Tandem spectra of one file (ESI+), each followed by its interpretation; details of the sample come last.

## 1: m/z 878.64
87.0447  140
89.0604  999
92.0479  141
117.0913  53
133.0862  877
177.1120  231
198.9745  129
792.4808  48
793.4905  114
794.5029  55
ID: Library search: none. No confident formula. Small ions: 133.0862 C6H13O3+, 117.0913 C6H13O2+, 89.0604 C4H9O2+, 87.0447 C4H7O2+. RT 1222 s.

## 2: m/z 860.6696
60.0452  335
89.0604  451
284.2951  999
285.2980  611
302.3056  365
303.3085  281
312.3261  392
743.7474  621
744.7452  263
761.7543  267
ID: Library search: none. No confident formula. Small ions: 89.0604 C4H9O2+, 60.0452 C2H6NO+. RT 1222 s.

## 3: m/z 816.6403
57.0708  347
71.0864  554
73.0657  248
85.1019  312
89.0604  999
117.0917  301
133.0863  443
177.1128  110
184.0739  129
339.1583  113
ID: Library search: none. No confident formula. Small ions: 133.0863 C6H13O3+, 117.0917 C6H13O2+, 89.0604 C4H9O2+, 85.1019 C6H13+, 73.0657 C4H9O+, 71.0864 C5H11+, 57.0708 C4H9+. RT 1224 s.

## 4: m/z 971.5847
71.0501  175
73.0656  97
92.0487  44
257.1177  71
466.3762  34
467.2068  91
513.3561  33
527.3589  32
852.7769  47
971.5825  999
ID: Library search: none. No confident formula. Small ions: 73.0656 C4H9O+, 71.0501 C4H7O+. RT 1225 s.

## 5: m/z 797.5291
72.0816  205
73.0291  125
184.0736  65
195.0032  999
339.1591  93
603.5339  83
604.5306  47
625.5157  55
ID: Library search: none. No confident formula. Small ions: 73.0291 C3H5O2+, 72.0816 C4H10N+. RT 1225 s.

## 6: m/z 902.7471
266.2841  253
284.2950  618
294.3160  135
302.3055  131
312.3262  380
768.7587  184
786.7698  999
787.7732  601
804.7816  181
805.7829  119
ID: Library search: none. No confident formula. RT 1226 s.

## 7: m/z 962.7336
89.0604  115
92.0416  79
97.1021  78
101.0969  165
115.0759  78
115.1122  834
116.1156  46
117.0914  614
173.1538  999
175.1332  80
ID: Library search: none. No confident formula. Small ions: 117.0914 C6H13O2+, 115.1122 C7H15O+, 115.0759 C6H11O2+, 101.0969 C6H13O+, 97.1021 C7H13+, 89.0604 C4H9O2+. RT 1226 s.

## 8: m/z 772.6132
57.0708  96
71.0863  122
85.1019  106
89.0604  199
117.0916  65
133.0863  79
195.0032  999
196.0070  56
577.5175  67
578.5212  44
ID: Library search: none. No confident formula. Small ions: 133.0863 C6H13O3+, 117.0916 C6H13O2+, 89.0604 C4H9O2+, 85.1019 C6H13+, 71.0863 C5H11+, 57.0708 C4H9+. RT 1227 s.

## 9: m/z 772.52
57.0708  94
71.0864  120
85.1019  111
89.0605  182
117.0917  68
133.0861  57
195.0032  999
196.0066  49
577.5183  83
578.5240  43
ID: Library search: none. No confident formula. Small ions: 133.0861 C6H13O3+, 117.0917 C6H13O2+, 89.0605 C4H9O2+, 85.1019 C6H13+, 71.0864 C5H11+. RT 1228 s.

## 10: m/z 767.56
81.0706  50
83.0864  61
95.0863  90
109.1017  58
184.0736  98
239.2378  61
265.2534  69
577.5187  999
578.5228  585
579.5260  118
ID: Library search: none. No confident formula. Small ions: 109.1017 C8H13+, 95.0863 C7H11+, 83.0864 C6H11+, 81.0706 C6H9+. RT 1231 s.

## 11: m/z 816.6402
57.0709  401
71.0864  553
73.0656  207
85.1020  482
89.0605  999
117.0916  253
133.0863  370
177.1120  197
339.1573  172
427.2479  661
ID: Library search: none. No confident formula. Small ions: 133.0863 C6H13O3+, 117.0916 C6H13O2+, 89.0605 C4H9O2+, 85.1020 C6H13+, 73.0656 C4H9O+, 71.0864 C5H11+. RT 1232 s.

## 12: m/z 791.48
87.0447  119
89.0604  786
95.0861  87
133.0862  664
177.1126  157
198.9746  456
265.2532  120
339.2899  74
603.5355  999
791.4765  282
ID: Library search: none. No confident formula. Small ions: 133.0862 C6H13O3+, 95.0861 C7H11+, 89.0604 C4H9O2+, 87.0447 C4H7O2+. RT 1232 s.

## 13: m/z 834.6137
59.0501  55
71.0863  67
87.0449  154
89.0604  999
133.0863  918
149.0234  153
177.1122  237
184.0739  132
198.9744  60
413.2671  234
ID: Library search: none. No confident formula. Small ions: 133.0863 C6H13O3+, 89.0604 C4H9O2+, 87.0449 C4H7O2+, 71.0863 C5H11+. RT 1232 s.

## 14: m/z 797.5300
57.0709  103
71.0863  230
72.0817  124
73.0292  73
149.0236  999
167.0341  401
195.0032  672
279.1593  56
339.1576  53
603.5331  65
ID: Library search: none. No confident formula. Small ions: 73.0292 C3H5O2+, 72.0817 C4H10N+, 71.0863 C5H11+. RT 1233 s.

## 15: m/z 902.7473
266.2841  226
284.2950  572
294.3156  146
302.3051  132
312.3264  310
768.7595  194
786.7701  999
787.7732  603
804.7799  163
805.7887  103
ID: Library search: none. No confident formula. RT 1234 s.

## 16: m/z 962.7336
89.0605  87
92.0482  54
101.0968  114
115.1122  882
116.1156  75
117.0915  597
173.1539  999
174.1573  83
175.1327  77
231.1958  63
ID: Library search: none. No confident formula. Small ions: 117.0915 C6H13O2+, 115.1122 C7H15O+, 101.0968 C6H13O+, 89.0605 C4H9O2+. RT 1234 s.

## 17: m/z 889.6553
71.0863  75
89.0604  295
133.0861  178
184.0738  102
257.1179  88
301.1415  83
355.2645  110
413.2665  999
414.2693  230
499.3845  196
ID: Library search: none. No confident formula. Small ions: 89.0604 C4H9O2+, 71.0863 C5H11+. RT 1234 s.

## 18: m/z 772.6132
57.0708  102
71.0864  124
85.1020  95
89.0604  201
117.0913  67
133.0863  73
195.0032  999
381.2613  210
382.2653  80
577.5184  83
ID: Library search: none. No confident formula. Small ions: 133.0863 C6H13O3+, 117.0913 C6H13O2+, 89.0604 C4H9O2+, 85.1020 C6H13+, 71.0864 C5H11+. RT 1235 s.

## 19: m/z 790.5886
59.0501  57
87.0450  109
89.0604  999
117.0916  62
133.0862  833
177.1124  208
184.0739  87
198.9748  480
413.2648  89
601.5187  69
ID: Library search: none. No confident formula. Small ions: 133.0862 C6H13O3+, 117.0916 C6H13O2+, 89.0604 C4H9O2+, 87.0450 C4H7O2+. RT 1235 s.

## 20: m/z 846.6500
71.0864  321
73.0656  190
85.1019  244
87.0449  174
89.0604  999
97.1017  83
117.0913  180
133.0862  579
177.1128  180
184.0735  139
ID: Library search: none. No confident formula. Small ions: 133.0862 C6H13O3+, 117.0913 C6H13O2+, 97.1017 C7H13+, 89.0604 C4H9O2+, 87.0449 C4H7O2+, 85.1019 C6H13+, 73.0656 C4H9O+, 71.0864 C5H11+. RT 1236 s.

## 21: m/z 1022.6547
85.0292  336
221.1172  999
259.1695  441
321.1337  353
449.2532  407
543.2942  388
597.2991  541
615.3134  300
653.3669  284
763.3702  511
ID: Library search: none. No confident formula. Small ions: 85.0292 C4H5O2+. RT 1237 s.

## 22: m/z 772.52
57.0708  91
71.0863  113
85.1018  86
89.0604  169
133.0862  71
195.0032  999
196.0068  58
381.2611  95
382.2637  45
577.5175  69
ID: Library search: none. No confident formula. Small ions: 133.0862 C6H13O3+, 89.0604 C4H9O2+, 85.1018 C6H13+, 71.0863 C5H11+, 57.0708 C4H9+. RT 1237 s.

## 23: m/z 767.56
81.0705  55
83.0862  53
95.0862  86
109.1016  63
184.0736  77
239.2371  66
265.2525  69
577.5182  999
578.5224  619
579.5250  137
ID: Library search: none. No confident formula. Small ions: 109.1016 C8H13+, 95.0862 C7H11+, 83.0862 C6H11+, 81.0705 C6H9+. RT 1239 s.

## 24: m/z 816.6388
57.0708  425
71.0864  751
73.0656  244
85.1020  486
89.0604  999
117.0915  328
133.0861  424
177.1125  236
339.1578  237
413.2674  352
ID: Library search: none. No confident formula. Small ions: 133.0861 C6H13O3+, 117.0915 C6H13O2+, 89.0604 C4H9O2+, 85.1020 C6H13+, 73.0656 C4H9O+, 71.0864 C5H11+, 57.0708 C4H9+. RT 1240 s.

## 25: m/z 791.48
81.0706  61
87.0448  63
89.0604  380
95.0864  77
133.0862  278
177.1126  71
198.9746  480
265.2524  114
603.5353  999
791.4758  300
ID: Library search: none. No confident formula. Small ions: 133.0862 C6H13O3+, 95.0864 C7H11+, 89.0604 C4H9O2+, 87.0448 C4H7O2+, 81.0706 C6H9+. RT 1240 s.

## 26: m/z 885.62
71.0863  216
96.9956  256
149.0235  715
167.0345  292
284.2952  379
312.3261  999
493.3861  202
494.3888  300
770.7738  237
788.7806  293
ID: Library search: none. No confident formula. Small ions: 71.0863 C5H11+. RT 1240 s.

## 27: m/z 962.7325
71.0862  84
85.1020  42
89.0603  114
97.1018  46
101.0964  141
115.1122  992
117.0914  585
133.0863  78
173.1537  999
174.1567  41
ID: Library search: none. No confident formula. Small ions: 133.0863 C6H13O3+, 117.0914 C6H13O2+, 115.1122 C7H15O+, 101.0964 C6H13O+, 89.0603 C4H9O2+, 71.0862 C5H11+. RT 1241 s.

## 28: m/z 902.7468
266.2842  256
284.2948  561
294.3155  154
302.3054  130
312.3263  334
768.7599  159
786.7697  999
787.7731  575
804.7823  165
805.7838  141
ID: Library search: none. No confident formula. RT 1241 s.

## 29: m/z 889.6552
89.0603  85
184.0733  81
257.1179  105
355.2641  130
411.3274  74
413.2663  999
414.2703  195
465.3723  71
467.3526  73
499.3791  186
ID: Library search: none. No confident formula. Small ions: 89.0603 C4H9O2+. RT 1241 s.

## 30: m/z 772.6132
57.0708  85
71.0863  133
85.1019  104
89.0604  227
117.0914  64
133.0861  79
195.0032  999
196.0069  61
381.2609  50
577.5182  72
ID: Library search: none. No confident formula. Small ions: 133.0861 C6H13O3+, 117.0914 C6H13O2+, 89.0604 C4H9O2+, 85.1019 C6H13+, 71.0863 C5H11+, 57.0708 C4H9+. RT 1242 s.

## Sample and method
Organism: Nostoc punctiforme
Instrument: Q Exactive
Study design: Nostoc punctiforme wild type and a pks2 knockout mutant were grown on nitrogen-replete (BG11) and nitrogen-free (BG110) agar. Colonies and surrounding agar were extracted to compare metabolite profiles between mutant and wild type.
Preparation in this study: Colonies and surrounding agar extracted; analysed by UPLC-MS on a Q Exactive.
Run details: strain: ATCC 29133 (PCC 73102); genotype: wild type
Study: Nostoc punctiforme ATCC 29133
Accession: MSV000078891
